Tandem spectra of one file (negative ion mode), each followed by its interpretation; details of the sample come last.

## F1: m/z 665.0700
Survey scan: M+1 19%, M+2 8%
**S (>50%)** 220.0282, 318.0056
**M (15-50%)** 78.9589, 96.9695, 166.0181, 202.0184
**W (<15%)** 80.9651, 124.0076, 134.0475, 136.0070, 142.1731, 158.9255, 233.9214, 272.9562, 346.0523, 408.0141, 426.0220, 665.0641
Unassigned. RT 105 s. Collision energy 30.

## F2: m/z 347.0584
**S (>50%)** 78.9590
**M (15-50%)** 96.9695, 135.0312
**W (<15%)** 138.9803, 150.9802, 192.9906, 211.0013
[M-H]- of C10H14N5O7P, probably adenosine 5'-monophosphate, Nc1ncnc2c1ncn2C1OC(COP(=O)(O)O)C(O)C1O. Likely class: Purine nucleotides. What was isolated is the M+1 isotope of that ion. The spectrum may be mixed. RT 111 s. Collision energy 30.

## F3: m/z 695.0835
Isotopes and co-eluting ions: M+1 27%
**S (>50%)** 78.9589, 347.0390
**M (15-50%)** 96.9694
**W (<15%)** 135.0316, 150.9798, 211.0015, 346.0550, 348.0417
The ion at 347.0390 would be the monomer if this is a proton-bound dimer. Tentative formulas, best first: C19H29N4O20P2- 0.17. RT 111 s. Collision energy 30.

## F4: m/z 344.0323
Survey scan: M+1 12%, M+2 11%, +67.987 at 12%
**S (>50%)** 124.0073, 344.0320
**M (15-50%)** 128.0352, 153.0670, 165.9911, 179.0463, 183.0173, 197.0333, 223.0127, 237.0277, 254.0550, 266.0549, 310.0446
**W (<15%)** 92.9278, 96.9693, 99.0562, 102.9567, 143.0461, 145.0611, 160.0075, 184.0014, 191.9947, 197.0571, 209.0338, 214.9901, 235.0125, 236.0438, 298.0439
Losses from the precursor: H2S to 310.0446. Tentative formulas, best first: C8H15N3O8PS- 0.11. RT 114 s. Collision energy 30.

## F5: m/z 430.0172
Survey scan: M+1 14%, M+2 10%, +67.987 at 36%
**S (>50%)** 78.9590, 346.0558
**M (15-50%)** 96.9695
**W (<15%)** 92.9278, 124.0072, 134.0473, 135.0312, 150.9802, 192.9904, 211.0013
Unknown. RT 115 s. Collision energy 30.

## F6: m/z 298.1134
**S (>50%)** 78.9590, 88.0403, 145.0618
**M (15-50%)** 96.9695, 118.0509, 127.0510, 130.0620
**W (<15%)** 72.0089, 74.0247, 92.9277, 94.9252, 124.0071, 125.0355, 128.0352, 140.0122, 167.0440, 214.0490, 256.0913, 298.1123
Losses from the precursor: C6H12O6 to 118.0509. The spectrum may be mixed. RT 116 s. Collision energy 30.

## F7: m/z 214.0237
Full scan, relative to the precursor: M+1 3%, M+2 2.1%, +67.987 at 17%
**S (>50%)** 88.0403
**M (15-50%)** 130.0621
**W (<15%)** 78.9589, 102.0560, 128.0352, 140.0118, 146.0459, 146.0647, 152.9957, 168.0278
Tentative formulas, best first: C3H9N3O6P- 0.18. RT 118 s. Collision energy 30.

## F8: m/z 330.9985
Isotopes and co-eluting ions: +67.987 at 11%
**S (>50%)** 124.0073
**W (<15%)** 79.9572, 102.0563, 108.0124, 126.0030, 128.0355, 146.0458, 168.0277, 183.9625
Tentative formulas, best first: C12H12ClN2O3S2- 0.15. RT 118 s. Collision energy 30.

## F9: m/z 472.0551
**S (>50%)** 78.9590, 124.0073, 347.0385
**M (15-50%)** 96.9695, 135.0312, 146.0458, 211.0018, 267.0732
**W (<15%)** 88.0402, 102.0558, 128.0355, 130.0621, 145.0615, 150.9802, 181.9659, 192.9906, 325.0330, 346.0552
Unassigned. RT 118 s. Collision energy 30.

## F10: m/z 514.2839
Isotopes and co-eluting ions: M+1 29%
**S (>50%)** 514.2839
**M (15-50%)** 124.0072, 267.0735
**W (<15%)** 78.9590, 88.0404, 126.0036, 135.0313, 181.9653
Ion C26H44NO7S-, likely [M-H]- of C26H45NO7S; structure open. Likely class: Steroids and steroid derivatives. This scan alone may not settle the call. RT 122 s. Collision energy 30.
Chance of each structure for C26H45NO7S [M-H]-: CC(CCC(=O)NCCS(=O)(=O)O)C1CCC2C3(O)CCC4CC(O)CCC4(C)C3CC(O)C12C 10% | taurohyocholic acid, CC(CCC(=O)NCCS(=O)(=O)O)C1CCC2C3C(O)C(O)C4CC(O)CCC4(C)C3CCC12C 5% | CC(CCC(=O)NCCS(=O)(=O)O)C1CCC2C3CC(O)C4CC(O)CCC4(C)C3CC(O)C12C 5% | not listed 80%
Peak formulas, by exact mass: 124.0072 C2H6NO3S- | 514.2839 C26H44NO7S- (precursor)

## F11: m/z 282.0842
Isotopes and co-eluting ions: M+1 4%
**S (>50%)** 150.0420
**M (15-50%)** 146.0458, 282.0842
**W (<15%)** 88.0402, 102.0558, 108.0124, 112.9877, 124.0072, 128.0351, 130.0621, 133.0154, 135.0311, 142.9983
[M-H]- of C10H13N5O5, probably Guanosine, Nc1nc2c(ncn2C2OC(CO)C(O)C2O)c(=O)[nH]1. RT 123 s. Collision energy 30.
Chance of each structure for C10H13N5O5 [M-H]-: Guanosine, Nc1nc2c(ncn2C2OC(CO)C(O)C2O)c(=O)[nH]1 77% | not listed 23%
Peak formulas, by exact mass: 88.0402 C3H6NO2- | 102.0558 C4H8NO2- | 128.0351 C5H6NO3- | 130.0621 C4H8N3O2- | 135.0311 C5H3N4O- | 146.0458 C5H8NO4- | 150.0420 C5H4N5O- from *n1cnc2c(=O)[nH]c(N)nc21 | 282.0842 C10H12N5O5- (precursor)

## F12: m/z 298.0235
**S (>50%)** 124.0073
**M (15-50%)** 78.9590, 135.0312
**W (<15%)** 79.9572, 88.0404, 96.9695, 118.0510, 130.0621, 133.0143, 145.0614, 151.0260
Tentative formulas, best first: C10H9N3O6P- 0.19. The spectrum may be mixed. RT 123 s. Collision energy 30.

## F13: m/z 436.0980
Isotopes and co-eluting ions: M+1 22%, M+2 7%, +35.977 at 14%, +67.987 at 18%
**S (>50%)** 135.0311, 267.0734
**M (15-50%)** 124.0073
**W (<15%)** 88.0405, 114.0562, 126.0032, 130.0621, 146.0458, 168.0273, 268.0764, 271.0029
Unknown. RT 124 s. Collision energy 30.

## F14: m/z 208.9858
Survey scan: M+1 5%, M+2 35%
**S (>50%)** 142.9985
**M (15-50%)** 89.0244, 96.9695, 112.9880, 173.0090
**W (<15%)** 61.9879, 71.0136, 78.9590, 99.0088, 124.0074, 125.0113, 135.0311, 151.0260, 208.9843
[M+Cl]- of C6H6O6, probably Dehydroascorbic acid, O=C1OC(C(O)CO)C(=O)C1=O. RT 125 s. Collision energy 30.
Chance of each structure for C6H6O6 [M+Cl]-: Dehydroascorbic acid, O=C1OC(C(O)CO)C(=O)C1=O 76% | not listed 24%
Peak formulas, by exact mass: 78.9590 CClO2- | 89.0244 C3H5O3- | 96.9695 CH2ClO3- | 99.0088 C4H3O3- | 112.9880 C4HO4- from *C1OC(=O)C(=O)C1=O | 142.9985 C5H3O5- from *C(O)C1OC(=O)C(=O)C1=O | 173.0090 C6H5O6- | 208.9843 C6H6ClO6- (precursor)

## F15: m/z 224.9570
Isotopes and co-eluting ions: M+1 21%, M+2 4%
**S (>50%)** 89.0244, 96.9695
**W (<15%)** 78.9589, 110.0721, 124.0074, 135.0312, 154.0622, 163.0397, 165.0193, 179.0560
No annotation. RT 128 s. Collision energy 30.

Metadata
Mass spectrometer: Thermo Q Exactive Orbitrap
Run type: pooled QC
Method: negative mode
This injection: chromatography: Reversed phase; Imtakt Cadenza CD-C18 (150 x 2.1mm, 3um); genotype: CHCHD10 S55L Het; material: Heart; treatment: High Fat Diet
Dataset: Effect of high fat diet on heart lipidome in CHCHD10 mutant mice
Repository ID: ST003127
